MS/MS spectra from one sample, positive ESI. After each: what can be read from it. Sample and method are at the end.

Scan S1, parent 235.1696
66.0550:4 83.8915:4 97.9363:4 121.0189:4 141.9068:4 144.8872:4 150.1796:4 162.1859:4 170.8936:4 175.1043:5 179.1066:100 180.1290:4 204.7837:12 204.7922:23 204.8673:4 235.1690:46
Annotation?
Best ion formula, uncertain: C15H23O2+. Elutes at 809 s.
Peak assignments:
- 179.1066 C11H15O2+
- 235.1690 precursor

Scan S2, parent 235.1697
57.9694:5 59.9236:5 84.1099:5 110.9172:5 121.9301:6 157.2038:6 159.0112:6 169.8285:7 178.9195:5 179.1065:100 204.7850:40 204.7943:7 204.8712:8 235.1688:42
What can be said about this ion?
Best ion formula, uncertain: C15H23O2+. This scan alone may not settle the call. Elutes at 805 s.
Peak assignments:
- 179.1065 C11H15O2+
- 235.1688 precursor

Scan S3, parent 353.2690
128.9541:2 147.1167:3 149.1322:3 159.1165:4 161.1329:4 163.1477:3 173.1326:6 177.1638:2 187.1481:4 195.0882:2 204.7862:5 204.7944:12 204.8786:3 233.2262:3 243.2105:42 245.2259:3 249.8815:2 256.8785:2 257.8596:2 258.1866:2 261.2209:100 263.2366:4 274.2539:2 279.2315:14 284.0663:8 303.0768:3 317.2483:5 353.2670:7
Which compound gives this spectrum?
C21H37O4+; most likely C21H36O4 as [M+H]+. No structure assigned. Elutes at 788 s.
Peak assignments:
- 159.1165 C12H15+
- 173.1326 C13H17+
- 243.2105 C18H27+
- 261.2209 C18H29O+
- 279.2315 C18H31O2+
- 317.2483 C21H33O2+
- 353.2670 precursor

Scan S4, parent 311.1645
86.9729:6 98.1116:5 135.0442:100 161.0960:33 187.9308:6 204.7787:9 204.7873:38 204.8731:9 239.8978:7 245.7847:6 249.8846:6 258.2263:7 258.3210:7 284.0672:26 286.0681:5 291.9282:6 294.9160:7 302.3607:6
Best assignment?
Tentatively Avobenzone, COc1ccc(C(=O)CC(=O)c2ccc(C(C)(C)C)cc2)cc1 or a related isomer (C20H22O3, [M+H]+). Likely class: Linear 1,3-diarylpropanoids. This scan alone may not settle the call. Elutes at 848 s.
Candidates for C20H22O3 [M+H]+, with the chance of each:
- Avobenzone, COc1ccc(C(=O)CC(=O)c2ccc(C(C)(C)C)cc2)cc1 (31%)
- other (69%)
Peak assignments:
- 135.0442 C8H7O2+
- 161.0960 C11H13O+

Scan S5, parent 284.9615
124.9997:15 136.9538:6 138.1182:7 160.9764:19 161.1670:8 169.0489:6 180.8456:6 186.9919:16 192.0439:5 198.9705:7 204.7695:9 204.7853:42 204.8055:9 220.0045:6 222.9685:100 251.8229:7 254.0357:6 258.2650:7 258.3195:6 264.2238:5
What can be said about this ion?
[M+H]+ of C6H12Cl3O4P, probably Tris(2-chloroethyl) phosphate, O=P(OCCCl)(OCCCl)OCCCl. This scan alone may not settle the call. Elutes at 839 s.
Candidates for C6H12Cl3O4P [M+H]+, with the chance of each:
- Tris(2-chloroethyl) phosphate, O=P(OCCCl)(OCCCl)OCCCl (85%)
- other (15%)

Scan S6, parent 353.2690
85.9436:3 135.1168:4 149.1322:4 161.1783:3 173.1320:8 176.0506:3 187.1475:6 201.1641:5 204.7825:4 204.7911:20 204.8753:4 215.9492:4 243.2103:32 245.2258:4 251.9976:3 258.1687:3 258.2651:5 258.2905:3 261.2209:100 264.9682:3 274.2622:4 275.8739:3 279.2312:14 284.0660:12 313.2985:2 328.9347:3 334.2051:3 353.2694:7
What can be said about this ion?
C21H37O4+; most likely C21H36O4 as [M+H]+. No structure assigned. Elutes at 790 s.
Peak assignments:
- 173.1320 C13H17+
- 187.1475 C14H19+
- 243.2103 C18H27+
- 261.2209 C18H29O+
- 279.2312 C18H31O2+
- 353.2694 precursor

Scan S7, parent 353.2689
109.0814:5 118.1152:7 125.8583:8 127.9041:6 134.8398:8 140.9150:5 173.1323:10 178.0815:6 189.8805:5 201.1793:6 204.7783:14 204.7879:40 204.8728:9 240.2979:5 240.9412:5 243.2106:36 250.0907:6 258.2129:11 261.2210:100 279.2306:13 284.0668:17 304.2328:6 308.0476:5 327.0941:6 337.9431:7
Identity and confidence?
C21H37O4+; most likely C21H36O4 as [M+H]+. No structure assigned. Elutes at 792 s.
Peak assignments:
- 173.1323 C13H17+
- 243.2106 C18H27+
- 261.2210 C18H29O+

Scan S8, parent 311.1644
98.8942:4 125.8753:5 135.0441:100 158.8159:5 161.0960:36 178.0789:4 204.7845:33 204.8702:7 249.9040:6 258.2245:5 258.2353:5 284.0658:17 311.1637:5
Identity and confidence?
[M+H]+ of C20H22O3, probably Avobenzone, COc1ccc(C(=O)CC(=O)c2ccc(C(C)(C)C)cc2)cc1. Elutes at 852 s.
Candidates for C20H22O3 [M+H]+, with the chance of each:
- Avobenzone, COc1ccc(C(=O)CC(=O)c2ccc(C(C)(C)C)cc2)cc1 (89%)
- other (11%)
Peak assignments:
- 135.0441 C8H7O2+ methylenedioxybenzyl or methoxybenzoyl
- 161.0960 C11H13O+ from *C(=O)c1ccc(C(C)(C)C)cc1
- 311.1637 precursor

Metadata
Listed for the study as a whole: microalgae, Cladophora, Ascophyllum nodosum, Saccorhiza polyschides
Mass spectrometer: LTQ Orbitrap
This injection: material: microalgal culture extract; extract: ethyl acetate; strain: CCAP 7-2B
Project: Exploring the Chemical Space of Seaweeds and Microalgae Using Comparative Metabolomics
